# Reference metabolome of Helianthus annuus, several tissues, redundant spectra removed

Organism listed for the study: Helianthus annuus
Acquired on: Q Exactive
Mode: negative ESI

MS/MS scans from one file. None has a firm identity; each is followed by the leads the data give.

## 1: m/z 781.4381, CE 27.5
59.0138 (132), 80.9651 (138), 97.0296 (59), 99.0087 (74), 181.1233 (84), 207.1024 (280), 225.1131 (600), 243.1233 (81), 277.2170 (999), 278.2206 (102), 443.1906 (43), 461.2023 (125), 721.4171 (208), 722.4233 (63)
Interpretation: Ion formula probably C41H65O14-.

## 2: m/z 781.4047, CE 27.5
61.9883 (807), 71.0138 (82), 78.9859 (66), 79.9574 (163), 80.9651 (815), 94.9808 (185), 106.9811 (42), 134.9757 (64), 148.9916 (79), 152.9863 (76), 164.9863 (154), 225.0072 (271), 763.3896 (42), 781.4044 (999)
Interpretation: Ion formula probably C37H65O15S-.
Peaks:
- 71.0138 C3H3O2-
- 78.9859 CH3O2S-
- 80.9651 HO3S-
- 94.9808 CH3O3S-
- 106.9811 C2H3O3S-
- 134.9757 C3H3O4S-
- 148.9916 C4H5O4S-
- 152.9863 C3H5O5S-
- 164.9863 C4H5O5S-
- 225.0072 C6H9O7S-
- 781.4044 C37H65O15S- (precursor)

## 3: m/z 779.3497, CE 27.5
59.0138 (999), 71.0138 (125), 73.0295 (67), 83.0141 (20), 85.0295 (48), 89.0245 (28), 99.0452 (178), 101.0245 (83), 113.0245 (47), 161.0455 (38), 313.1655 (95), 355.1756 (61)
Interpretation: Ion formula probably C39H55O16-.
Peaks:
- 59.0138 C2H3O2-
- 71.0138 C3H3O2-
- 73.0295 C3H5O2-
- 85.0295 C4H5O2-
- 99.0452 C5H7O2-
- 101.0245 C4H5O3-
- 113.0245 C5H5O3-
